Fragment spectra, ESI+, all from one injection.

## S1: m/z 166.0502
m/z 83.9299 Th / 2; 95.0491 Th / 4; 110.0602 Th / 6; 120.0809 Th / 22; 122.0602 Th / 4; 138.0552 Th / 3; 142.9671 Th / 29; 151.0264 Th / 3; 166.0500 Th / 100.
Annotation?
Likely formula C8H7NO3 ([M+H]+, ion C8H8NO3+). Elutes at 34 s.

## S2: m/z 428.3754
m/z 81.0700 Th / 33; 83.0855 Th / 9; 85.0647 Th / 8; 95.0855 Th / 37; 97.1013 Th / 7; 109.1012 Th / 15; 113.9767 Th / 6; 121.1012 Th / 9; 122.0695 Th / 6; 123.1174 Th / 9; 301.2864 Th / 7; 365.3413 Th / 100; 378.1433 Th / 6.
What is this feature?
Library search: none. Candidate ion formulas, none certain: C25H50NO4+ (80% of fragment height). Small ions: 123.1174 C9H15+, 121.1012 C9H13+, 109.1012 C8H13+, 97.1013 C7H13+, 95.0855 C7H11+, 85.0647 C5H9O+, 83.0855 C6H11+, 81.0700 C6H9+. Elutes at 345 s.

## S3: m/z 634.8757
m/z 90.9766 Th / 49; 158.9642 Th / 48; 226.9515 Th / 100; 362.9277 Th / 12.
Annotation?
Reads as inorganic or metal-containing ion. Elutes at 396 s.

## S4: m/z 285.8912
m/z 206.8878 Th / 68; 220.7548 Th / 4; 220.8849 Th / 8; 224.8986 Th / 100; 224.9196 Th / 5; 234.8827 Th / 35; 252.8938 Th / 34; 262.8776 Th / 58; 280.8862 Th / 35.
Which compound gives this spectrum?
Reads as inorganic or metal-containing ion. Elutes at 472 s.

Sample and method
Instrument: Q-Exactive
Run type: blank
Data set: Corn Time Laps II
